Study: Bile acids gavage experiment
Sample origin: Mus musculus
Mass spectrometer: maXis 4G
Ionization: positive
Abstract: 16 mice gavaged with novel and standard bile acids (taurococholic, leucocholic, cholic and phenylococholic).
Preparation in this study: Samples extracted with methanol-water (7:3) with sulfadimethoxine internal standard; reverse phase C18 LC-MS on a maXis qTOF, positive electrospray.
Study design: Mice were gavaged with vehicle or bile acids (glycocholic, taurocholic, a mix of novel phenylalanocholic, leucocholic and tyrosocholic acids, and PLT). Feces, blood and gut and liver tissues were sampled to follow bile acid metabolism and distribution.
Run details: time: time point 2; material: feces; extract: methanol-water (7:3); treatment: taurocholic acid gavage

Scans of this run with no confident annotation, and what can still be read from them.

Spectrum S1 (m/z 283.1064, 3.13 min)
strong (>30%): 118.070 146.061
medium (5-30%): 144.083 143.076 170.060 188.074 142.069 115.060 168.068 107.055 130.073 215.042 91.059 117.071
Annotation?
Tentative composition C16H15N2O3+. A better scan would help confirm this. Much of the strong signal is not assigned to this ion.

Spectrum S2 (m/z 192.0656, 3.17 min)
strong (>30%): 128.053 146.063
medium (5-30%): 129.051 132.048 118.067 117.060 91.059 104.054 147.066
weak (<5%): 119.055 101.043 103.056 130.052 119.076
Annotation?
Tentative composition C10H10NO3+. Another ion of the same compound would help confirm this. Much of the strong signal is not assigned to this ion.

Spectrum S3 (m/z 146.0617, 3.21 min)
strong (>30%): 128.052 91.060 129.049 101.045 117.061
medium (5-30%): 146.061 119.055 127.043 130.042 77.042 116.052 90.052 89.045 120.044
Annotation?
Tentative composition C6H12NOS+. May be an in-source fragment. Much of the strong signal is not assigned to this ion.

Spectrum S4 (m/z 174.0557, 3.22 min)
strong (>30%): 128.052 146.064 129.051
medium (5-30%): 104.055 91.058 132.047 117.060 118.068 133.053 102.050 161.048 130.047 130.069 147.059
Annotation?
Mass differences fit C2H2O to 132.047, CH2O2 to 128.052.

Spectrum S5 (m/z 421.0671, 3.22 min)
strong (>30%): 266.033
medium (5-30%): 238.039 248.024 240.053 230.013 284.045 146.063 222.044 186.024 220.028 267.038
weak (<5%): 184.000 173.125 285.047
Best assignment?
Formula candidates: C18H17N2O8S+ (score 0.26, explains 97%).

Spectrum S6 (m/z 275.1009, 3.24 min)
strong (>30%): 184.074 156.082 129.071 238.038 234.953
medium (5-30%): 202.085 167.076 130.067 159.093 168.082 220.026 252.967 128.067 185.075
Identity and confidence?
No annotation.

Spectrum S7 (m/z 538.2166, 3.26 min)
strong (>30%): 458.259 206.118 [C12H16NO2+] 222.114 [C12H16NO3+] 191.070 [C11H11O3+] 277.190
medium (5-30%): 213.124 [C10H17N2O3+] 294.214 310.221 293.185 [C16H25N2O3+] 110.075 459.268 441.232 129.141 116.073
What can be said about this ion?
Likely formula C25H35N3O8S ([M+H]+, ion C25H36N3O8S+). A better scan would help confirm this.

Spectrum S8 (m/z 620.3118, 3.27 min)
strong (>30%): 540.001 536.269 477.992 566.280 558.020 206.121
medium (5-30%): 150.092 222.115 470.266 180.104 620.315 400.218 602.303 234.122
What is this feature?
Mass differences fit H2O to 602.303. Small ions: 150.092 C9H12NO+.

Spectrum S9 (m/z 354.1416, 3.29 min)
strong (>30%): 130.067 152.071 [C8H10NO2+] 150.056 [C8H8NO2+] 134.063 163.089
medium (5-30%): 249.101 [C16H13N2O+] 279.112 [C17H15N2O2+ (C2H5NO2 lost)] 275.119 [C18H15N2O+ (CH5NO3 lost)] 122.062 281.128 [C17H17N2O2+ (C2H3NO2 lost)] 293.129 [C18H17N2O2+ (CH3NO2 lost)] 166.082 [C4H12N3O4+] 146.059 267.112 [C16H15N2O2+ (C3H5NO2 lost)]
Annotation?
Likely formula C19H19N3O4 ([M+H]+, ion C19H20N3O4+).
Candidates for C19H19N3O4 [M+H]+, with the chance of each: Cc1ncc(CO)c(C2NC(C(=O)O)Cc3c2[nH]c2ccccc32)c1O (46%) | Cc1ncc(CO)c(C=NC(Cc2c[nH]c3ccccc23)C(=O)O)c1O (9%) | O=C(O)C1=CC(=CC=NC(Cc2c[nH]c3ccccc23)C(=O)O)CCN1 (3%) | not listed (42%)

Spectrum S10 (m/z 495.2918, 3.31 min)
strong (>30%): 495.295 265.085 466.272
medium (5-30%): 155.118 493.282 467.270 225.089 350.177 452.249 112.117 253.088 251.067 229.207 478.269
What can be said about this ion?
Mass differences fit NH3 to 478.269.

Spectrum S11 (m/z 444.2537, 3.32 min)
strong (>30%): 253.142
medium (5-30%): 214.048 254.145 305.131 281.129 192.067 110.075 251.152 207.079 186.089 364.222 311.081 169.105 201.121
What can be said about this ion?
No confident match or formula.

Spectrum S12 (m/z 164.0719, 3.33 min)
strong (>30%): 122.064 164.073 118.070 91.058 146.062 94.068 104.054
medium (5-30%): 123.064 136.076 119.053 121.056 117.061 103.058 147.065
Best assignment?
Tentative composition C6H14NO2S+. This spectrum alone may not be enough to confirm it.

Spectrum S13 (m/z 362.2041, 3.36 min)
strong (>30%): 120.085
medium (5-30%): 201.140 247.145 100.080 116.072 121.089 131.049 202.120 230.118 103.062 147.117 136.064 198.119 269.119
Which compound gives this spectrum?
Tentative composition C19H28N3O4+. A better scan would help confirm this. Much of the strong signal is not assigned to this ion.

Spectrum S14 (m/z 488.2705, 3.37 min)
strong (>30%): 236.128 [C13H18NO3+]
medium (5-30%): 222.110 237.130 206.118 [C12H16NO2+] 137.061 [C8H9O2+] 488.276 [C26H38N3O6+ precursor] 307.159 [C20H21NO2+•] 165.060 177.058 [C13H7N+•] 234.111 [C13H16NO3+] 107.054 471.248 [C26H35N2O6+ (NH3 lost)] 110.075 290.136 [C11H20N3O6+]
Best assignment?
Tentative composition C26H38N3O6+.

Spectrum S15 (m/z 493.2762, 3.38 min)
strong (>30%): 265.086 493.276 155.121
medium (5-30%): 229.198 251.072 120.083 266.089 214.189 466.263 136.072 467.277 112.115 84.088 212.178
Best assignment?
No confident match or formula.

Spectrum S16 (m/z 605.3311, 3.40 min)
strong (>30%): 206.118 [C12H16NO2+] 520.280 550.292 275.175 [C16H23N2O2+] 295.162 [C10H23N4O6+] 150.094 313.175 [C15H25N2O5+] 341.168 [C11H25N4O8+] 180.104 [C10H14NO2+] 323.160 [C16H23N2O5+] 331.186 [C15H27N2O6+] 229.154 [C11H21N2O3+]
medium (5-30%): 521.284 293.148
What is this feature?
Tentative composition C27H49N4O11+. A better scan would help confirm this.

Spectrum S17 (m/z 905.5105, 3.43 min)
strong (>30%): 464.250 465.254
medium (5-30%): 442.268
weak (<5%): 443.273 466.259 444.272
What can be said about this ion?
Tentative composition C50H70N6NaO8+. Another ion of the same compound would help confirm this.

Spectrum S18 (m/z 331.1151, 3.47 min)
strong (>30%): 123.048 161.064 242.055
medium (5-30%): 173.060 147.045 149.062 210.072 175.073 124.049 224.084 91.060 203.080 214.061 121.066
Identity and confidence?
Small ions: 121.066 C8H9O+.

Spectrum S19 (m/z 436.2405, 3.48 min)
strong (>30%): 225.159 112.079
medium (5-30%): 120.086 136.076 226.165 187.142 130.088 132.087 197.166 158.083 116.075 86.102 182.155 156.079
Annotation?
Unassigned.

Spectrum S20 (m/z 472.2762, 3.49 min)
strong (>30%): 236.128 [C13H18NO3+] 206.118 [C12H16NO2+] 137.062
medium (5-30%): 235.144 [C13H19N2O2+] 472.278 [C26H38N3O5+ precursor] 205.134 [C12H17N2O+] 237.131 307.202 [C17H27N2O3+] 207.121 107.053 277.191 [C16H25N2O2+] 306.214 220.133 [C13H18NO2+] 455.253 [C26H35N2O5+ (NH3 lost)]
Annotation?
Tentative composition C26H38N3O5+.
Candidates for C26H37N3O5 [M+H]+, with the chance of each: COc1cc(CCC(=O)NCCCN(CCCCN)C(=O)CCc2ccc(O)cc2)ccc1O (in silico) (7%) | COc1cc(CCC(=O)NCCCCNCCCNC(=O)CCc2ccc(O)cc2)ccc1O (in silico) (3%) | not listed (90%)

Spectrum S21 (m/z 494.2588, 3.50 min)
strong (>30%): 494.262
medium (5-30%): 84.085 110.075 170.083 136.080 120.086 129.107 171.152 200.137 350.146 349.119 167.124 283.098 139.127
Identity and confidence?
Tentative composition C23H36N5O7+. A better scan would help confirm this.

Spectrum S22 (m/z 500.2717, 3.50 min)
strong (>30%): 206.118 [C12H16NO2+]
medium (5-30%): 130.090 205.133 [C12H17N2O+] 130.126 207.122 149.061 [C9H9O2+] 245.150 [C11H21N2O4+] 500.269 120.087 352.221 [C18H30N3O4+] 236.124 [C8H18N3O5+] 277.188 131.085 [C10H11+] 194.094 [C9H12N3O2+]
Identity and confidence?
Tentative composition C27H38N3O6+.
Candidates for C27H37N3O6 [M+H]+, with the chance of each: O=C(CO)NCCCCN(CCCNC(=O)CCc1ccc(O)cc1)C(=O)CCc1ccc(O)cc1 (in silico) (16%) | not listed (84%)

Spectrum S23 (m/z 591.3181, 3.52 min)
strong (>30%): 299.159 [C14H23N2O5+] 281.149 [C14H21N2O4+] 309.142 [C10H21N4O7+] 327.156 [C15H23N2O6+] 317.171 [C14H25N2O6+] 279.132 345.164 229.153 251.140 [C13H19N2O3+] 204.086 [C8H14NO5+] 300.162 116.073
medium (5-30%): 422.230 458.251 [C21H36N3O8+]
Which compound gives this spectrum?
Likely formula C26H46N4O11 ([M+H]+, ion C26H47N4O11+).

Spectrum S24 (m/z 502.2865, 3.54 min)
strong (>30%): 236.128 [C13H18NO3+]
medium (5-30%): 137.061 235.145 [C13H19N2O2+] 502.289 [C27H40N3O6+ precursor] 237.131 307.199 306.216 179.072 [C10H11O3+] 324.226 206.119 [C12H16NO2+] 250.145 [C14H20NO3+]
weak (<5%): 485.263 [C27H37N2O6+ (NH3 lost)] 253.153 112.114
Which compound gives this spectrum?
Tentative composition C27H40N3O6+.
Candidates for C27H39N3O6 [M+H]+, with the chance of each: COc1cc(CCC(=O)NCCCN(CCCCN)C(=O)CCc2ccc(O)c(OC)c2)ccc1O (in silico) (9%) | COc1cc(CCC(=O)NCCCCNCCCNC(=O)CCc2ccc(O)c(OC)c2)ccc1O (in silico) (4%) | not listed (87%)

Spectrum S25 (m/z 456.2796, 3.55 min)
strong (>30%): 206.117 [C12H16NO2+] 291.207 [C17H27N2O2+] 220.134 [C13H18NO2+] 107.053
medium (5-30%): 290.221 308.231 149.064 147.043 205.138 128.075 237.153 [C17H19N+•] 116.067 110.075 159.100
Identity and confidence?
Likely formula C21H37N5O6 ([M+H]+, ion C21H38N5O6+). A better scan would help confirm this.

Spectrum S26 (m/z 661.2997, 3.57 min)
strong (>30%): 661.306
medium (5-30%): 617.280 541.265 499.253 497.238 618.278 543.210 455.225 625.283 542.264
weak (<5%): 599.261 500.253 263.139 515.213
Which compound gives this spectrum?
Mass differences fit 2 H2O to 625.283, C6H10O5 to 499.253.

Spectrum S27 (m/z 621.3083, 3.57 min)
strong (>30%): 540.005 263.140 [C14H19N2O3+] 279.133 [C14H19N2O4+] 293.148 313.171 295.164 [C15H23N2O4+] 558.011 265.155 [C14H21N2O3+] 477.988 331.189 415.967
medium (5-30%): 187.142 120.076 [C3H10N3O2+] 323.162 [C16H23N2O5+]
Annotation?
Tentative composition C30H45N4O10+. Another ion of the same compound would help confirm this.

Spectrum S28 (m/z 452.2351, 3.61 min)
strong (>30%): 146.084 [C9H10N2+•] 100.079
medium (5-30%): 259.164 [C12H23N2O4+] 241.152 169.135 156.069 183.115 213.127 [C15H17O+]
weak (<5%): 239.176 [C13H23N2O2+] 184.081 [C5H14NO6+] 157.082 247.082 [C10H15O7+] 206.121 86.100
Best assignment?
Likely formula C22H33N3O7 ([M+H]+, ion C22H34N3O7+). A better scan would help confirm this.

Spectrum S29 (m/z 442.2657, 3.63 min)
strong (>30%): 206.118 [C12H16NO2+]
medium (5-30%): 107.053 205.134 [C12H17N2O+] 147.045 [C9H7O2+] 277.190 [C16H25N2O2+] 149.063 207.123 256.061 [C14H10NO4+] 201.056 [C12H9O3+] 323.090 324.094 294.220 116.076 220.134 [C13H18NO2+]
Best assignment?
Likely formula C25H35N3O4 ([M+H]+, ion C25H36N3O4+). Likely class: Phenols.
Candidates for C25H35N3O4 [M+H]+, with the chance of each: NCCCCN(CCCNC(=O)CCc1ccc(O)cc1)C(=O)CCc1ccc(O)cc1 (in silico) (16%) | O=C(CCc1ccc(O)cc1)NCCCCNCCCNC(=O)CCc1ccc(O)cc1 (in silico) (6%) | not listed (78%)
